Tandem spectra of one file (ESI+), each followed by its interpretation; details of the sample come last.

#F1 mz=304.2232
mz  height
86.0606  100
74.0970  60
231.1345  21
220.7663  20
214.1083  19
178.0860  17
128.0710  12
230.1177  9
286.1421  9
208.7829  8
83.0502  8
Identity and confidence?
Low-mass fragments fit 128.0710 C6H10NO2+, 86.0606 C4H8NO+, 74.0970 C4H12N+. Ranked ion formulas (unconfirmed): C14H30N3O4+ 0.45. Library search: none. It comes off at 1.3 min.

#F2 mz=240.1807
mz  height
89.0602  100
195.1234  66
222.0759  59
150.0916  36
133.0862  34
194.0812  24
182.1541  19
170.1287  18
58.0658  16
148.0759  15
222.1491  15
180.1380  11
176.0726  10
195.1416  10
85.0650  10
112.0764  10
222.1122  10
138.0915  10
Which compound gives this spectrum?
Mass differences fit C2H7N to 195.1234. Ion formula probably C10H26NO5+. It comes off at 1.3 min.

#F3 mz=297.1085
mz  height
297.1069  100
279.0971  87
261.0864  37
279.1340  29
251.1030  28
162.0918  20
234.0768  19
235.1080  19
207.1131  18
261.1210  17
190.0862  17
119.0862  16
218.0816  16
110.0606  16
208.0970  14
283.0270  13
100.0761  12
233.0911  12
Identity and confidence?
Mass differences fit CH2O2 to 251.1030. Low-mass fragments fit 119.0862 C9H11+, 110.0606 C6H8NO+, 100.0761 C5H10NO+. No confident formula. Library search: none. It comes off at 1.2 min.

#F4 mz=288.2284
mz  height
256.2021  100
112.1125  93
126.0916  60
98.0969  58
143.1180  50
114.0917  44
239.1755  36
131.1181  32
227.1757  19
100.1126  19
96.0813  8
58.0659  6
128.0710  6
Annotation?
Mass differences fit CH4O to 256.2021. Low-mass fragments fit 143.1180 C7H15N2O+, 126.0916 C7H12NO+, 114.0917 C6H12NO+, 112.1125 C7H14N+, 98.0969 C6H12N+. Ranked ion formulas (unconfirmed): C14H30N3O3+ 0.56. Top candidate: [M+H]+ of C14H29N3O3. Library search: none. It comes off at 1.2 min.

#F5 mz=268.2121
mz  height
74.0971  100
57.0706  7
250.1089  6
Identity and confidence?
Ion formula probably C12H30NO5+. It comes off at 1.3 min.

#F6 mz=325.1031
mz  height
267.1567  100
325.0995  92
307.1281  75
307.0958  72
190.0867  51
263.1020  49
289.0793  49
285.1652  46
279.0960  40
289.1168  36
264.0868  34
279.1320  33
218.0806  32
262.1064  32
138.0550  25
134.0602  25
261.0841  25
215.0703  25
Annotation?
Ion formula probably C14H17N2O7+. This scan alone may not settle the call. It comes off at 1.4 min.

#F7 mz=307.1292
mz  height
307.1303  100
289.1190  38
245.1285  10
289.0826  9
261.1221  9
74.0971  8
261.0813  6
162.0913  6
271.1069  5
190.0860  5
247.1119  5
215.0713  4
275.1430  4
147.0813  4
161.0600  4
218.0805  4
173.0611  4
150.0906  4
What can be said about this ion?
Mass differences fit H2O to 289.1190. Ion formula probably C15H19N2O5+. It comes off at 1.2 min.

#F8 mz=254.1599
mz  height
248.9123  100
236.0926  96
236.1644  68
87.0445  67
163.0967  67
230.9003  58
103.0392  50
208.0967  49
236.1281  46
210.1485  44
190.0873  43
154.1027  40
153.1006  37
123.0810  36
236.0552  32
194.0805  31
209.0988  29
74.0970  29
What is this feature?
Mass differences fit C3H9NO2 to 163.0967, C6H12O6 to 74.0970. Ion formula probably C10H24NO6+. This spectrum alone may not be enough to confirm it. It comes off at 1.4 min.

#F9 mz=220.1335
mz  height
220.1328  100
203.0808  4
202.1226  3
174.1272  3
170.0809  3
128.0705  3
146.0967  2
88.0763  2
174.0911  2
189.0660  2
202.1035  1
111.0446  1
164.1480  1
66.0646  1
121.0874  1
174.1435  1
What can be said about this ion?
Mass differences fit H2O to 202.1226, C2H6O to 174.0911. Ion C13H18NO2+, likely [M+H]+ of C13H17NO2; structure open. It comes off at 1.2 min.

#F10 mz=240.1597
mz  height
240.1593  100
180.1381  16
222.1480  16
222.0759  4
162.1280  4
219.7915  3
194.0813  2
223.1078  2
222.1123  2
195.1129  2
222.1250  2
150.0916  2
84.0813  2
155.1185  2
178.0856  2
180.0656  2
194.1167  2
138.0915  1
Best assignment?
Mass differences fit C2H4O2 to 180.1381. Ion C13H22NO3+, likely [M+H]+ of C13H21NO3; structure open. It comes off at 1.2 min.

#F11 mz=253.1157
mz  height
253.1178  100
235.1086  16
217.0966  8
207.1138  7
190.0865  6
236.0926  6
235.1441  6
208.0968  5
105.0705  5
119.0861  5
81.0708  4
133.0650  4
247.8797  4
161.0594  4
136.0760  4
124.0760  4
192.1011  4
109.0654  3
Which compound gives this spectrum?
Composition C10H18N2NaO4+; not identified further. This ion alone may not settle the call. It comes off at 1.3 min.

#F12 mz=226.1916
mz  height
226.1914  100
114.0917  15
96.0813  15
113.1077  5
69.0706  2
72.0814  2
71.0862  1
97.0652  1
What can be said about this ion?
Ion C12H24N3O+, likely [M+H]+ of C12H23N3O; structure open. It comes off at 1.4 min.

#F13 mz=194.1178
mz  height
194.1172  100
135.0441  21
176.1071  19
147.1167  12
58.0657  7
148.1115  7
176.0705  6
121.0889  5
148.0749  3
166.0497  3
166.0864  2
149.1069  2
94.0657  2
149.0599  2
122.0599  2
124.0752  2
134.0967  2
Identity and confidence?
Mass differences fit H2O to 176.1071, C2H4 to 166.0864, C2H7N to 149.0599, C3H9N to 135.0441. Ion C11H16NO2+, likely [M+H]+ of C11H15NO2; structure open. It comes off at 1.2 min.
Ranked candidates for C11H15NO2 [M+H]+: 2-phenyl-2-(propylamino)acetic acid, CCCNC(C(=O)O)c1ccccc1 13% | 2-phenyl-2-(trimethylazaniumyl)acetate, C[N+](C)(C)C(C(=O)[O-])c1ccccc1 7% | not listed 80%

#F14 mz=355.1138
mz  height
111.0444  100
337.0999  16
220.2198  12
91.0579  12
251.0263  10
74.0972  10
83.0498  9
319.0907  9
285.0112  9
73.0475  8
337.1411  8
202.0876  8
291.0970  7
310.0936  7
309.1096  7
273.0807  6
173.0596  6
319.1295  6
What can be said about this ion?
Low-mass fragments fit 111.0444 C6H7O2+, 83.0498 C5H7O+. No confident formula. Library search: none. It comes off at 1.2 min.

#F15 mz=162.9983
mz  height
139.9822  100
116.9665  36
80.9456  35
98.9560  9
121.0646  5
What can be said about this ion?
Reads as inorganic or metal-containing ion. It comes off at 1.2 min.

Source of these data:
Source given for the study: environmental samples
MS platform: Q Exactive HF
Preparation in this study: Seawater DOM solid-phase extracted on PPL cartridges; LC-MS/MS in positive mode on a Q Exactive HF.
Extract: PPL solid-phase extraction
Setting: incubation experiment E2
Material: seawater dissolved organic matter
Method: LC-MS/MS positive mode, Q Exactive HF
Data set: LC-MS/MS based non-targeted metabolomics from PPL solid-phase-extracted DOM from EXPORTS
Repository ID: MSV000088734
